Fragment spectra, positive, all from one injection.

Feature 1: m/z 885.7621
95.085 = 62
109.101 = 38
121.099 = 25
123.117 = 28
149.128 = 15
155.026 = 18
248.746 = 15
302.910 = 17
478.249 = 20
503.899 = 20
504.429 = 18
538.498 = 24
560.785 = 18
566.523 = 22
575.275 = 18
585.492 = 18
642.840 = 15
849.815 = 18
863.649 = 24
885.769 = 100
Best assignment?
Tentative composition C55H101N2O6+. Another ion of the same compound would help confirm this. RT 1612 s.

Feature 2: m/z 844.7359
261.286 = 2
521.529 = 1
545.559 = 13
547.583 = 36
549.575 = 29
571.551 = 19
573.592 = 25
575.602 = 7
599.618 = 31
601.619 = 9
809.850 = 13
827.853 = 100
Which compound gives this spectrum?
Tentative composition C53H98NO6+. This scan alone may not settle the call. Some main peaks are unassigned, so the spectrum may be mixed. RT 1613 s.

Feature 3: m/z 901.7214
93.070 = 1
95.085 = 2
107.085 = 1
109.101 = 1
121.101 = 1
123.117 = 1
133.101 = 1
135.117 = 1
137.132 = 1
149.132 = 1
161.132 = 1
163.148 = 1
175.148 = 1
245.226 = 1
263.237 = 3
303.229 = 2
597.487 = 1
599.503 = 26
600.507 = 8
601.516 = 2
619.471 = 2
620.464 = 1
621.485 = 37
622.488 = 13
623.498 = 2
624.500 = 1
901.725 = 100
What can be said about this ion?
Tentative composition C57H98NaO6+. RT 1614 s.
Peak assignments: 901.725: precursor; 623.498: C39H68NaO4+; 619.471: C41H63O4+; 599.503: C39H67O4+; 303.229: C18H32NaO2+; 263.237: C18H31O+; 95.085: C7H11+

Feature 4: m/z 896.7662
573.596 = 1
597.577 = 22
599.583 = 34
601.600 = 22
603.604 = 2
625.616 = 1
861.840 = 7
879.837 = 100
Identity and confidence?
Tentative composition C57H102NO6+. Some main peaks are unassigned, so the spectrum may be mixed. RT 1620 s.

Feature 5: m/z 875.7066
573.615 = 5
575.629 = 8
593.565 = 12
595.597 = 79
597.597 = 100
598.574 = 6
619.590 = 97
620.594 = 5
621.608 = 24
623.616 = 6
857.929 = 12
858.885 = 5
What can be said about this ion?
Ion formula C55H96NaO6+; adduct and structure open. This scan alone may not settle the call. RT 1620 s.

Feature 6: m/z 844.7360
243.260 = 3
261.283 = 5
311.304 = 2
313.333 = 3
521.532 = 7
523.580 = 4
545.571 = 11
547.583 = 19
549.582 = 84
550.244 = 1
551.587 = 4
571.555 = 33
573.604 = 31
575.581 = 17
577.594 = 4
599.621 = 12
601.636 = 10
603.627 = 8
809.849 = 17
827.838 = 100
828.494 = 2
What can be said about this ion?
Ion formula C53H98NO6+; adduct and structure open. This scan alone may not settle the call. RT 1622 s.

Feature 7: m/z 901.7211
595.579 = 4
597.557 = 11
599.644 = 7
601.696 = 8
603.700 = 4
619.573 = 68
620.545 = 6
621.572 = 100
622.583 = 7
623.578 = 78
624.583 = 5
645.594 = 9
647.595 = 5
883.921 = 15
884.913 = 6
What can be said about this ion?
Ion formula C57H98NaO6+; adduct and structure open. This scan alone may not settle the call. RT 1622 s.

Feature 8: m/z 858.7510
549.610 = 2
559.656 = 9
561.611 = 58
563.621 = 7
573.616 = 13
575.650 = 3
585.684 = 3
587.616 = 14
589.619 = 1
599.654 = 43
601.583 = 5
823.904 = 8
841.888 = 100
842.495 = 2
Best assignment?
Tentative composition C54H100NO6+. RT 1624 s.

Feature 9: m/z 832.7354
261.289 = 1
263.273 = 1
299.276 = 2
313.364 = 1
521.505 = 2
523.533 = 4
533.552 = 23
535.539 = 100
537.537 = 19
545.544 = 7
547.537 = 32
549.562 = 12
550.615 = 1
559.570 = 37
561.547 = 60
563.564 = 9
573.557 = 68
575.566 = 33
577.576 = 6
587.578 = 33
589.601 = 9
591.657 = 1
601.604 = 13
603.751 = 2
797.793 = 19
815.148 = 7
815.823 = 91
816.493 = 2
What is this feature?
Tentative composition C52H98NO6+. RT 1624 s.

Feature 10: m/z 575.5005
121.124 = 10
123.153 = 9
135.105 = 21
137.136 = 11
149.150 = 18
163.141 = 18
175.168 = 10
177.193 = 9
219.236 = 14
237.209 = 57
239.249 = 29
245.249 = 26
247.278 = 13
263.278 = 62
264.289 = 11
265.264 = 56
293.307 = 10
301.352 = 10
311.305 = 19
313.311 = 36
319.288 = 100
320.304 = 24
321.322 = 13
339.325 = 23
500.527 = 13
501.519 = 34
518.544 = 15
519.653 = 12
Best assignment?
Ion formula C37H67O4+; adduct and structure open. This scan alone may not settle the call. RT 1635 s.

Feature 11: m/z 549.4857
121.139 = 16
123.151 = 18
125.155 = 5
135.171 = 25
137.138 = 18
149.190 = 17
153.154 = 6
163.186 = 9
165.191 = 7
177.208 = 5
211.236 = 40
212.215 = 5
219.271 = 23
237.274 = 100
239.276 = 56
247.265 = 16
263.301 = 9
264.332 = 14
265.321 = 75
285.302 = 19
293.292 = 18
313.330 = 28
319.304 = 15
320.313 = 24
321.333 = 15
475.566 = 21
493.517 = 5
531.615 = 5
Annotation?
Ion formula C35H65O4+; adduct and structure open. This scan alone may not settle the call. RT 1636 s.

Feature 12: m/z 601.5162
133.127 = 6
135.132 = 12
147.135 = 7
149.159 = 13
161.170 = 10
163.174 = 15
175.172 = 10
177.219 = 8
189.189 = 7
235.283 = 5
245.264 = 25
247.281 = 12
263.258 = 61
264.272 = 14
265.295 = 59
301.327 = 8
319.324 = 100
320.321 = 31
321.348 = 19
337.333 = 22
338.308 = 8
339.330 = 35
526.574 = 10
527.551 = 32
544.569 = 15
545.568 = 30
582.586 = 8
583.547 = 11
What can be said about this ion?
Tentative composition C39H69O4+. This scan alone may not settle the call. RT 1639 s.

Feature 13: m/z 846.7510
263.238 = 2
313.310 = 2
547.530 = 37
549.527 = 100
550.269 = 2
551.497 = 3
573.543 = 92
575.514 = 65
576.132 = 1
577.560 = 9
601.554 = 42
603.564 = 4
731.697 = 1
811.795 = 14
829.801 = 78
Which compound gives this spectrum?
Tentative composition C53H100NO6+. This scan alone may not settle the call. RT 1641 s.

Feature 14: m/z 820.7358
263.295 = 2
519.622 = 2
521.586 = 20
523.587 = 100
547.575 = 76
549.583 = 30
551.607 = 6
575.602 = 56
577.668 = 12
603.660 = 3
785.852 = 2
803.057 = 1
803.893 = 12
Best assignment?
Ion formula C51H98NO6+; adduct and structure open. This scan alone may not settle the call. RT 1641 s.

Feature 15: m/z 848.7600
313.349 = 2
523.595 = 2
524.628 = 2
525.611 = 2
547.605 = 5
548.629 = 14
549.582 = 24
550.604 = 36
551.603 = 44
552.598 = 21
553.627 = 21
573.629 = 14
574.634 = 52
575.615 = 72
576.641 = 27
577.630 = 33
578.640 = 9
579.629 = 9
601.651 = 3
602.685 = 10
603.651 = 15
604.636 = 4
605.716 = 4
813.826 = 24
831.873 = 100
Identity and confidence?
Ion formula C53H100NO6+; adduct and structure open. The selected precursor is its M+2 isotope peak. RT 1645 s.

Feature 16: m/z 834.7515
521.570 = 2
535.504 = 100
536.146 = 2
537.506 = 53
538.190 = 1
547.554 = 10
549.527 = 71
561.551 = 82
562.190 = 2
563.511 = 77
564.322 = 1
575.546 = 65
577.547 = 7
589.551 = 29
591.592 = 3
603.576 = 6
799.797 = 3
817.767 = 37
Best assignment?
Ion formula C52H100NO6+; adduct and structure open. RT 1647 s.

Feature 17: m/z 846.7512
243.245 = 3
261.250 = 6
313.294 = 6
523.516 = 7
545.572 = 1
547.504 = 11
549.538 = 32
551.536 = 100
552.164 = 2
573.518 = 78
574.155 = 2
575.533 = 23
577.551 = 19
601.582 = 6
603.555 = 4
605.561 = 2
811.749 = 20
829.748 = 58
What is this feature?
Tentative composition C53H100NO6+. This scan alone may not settle the call. RT 1651 s.

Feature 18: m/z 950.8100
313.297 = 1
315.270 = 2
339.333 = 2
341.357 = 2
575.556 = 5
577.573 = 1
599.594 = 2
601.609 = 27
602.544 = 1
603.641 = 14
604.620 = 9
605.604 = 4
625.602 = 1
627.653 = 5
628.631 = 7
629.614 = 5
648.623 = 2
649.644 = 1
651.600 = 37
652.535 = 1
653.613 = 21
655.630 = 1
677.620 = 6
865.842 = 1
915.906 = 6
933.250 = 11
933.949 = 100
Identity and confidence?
Ion formula C61H108NO6+; adduct and structure open. This scan alone may not settle the call. Some main peaks are unassigned, so the spectrum may be mixed. RT 1654 s.

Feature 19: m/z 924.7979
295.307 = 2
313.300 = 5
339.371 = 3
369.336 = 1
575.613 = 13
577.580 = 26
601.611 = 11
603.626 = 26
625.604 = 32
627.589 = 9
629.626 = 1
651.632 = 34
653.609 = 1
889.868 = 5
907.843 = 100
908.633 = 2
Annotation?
Tentative composition C59H106NO6+. RT 1655 s.

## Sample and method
Instrument: LTQ Velos ETD
Run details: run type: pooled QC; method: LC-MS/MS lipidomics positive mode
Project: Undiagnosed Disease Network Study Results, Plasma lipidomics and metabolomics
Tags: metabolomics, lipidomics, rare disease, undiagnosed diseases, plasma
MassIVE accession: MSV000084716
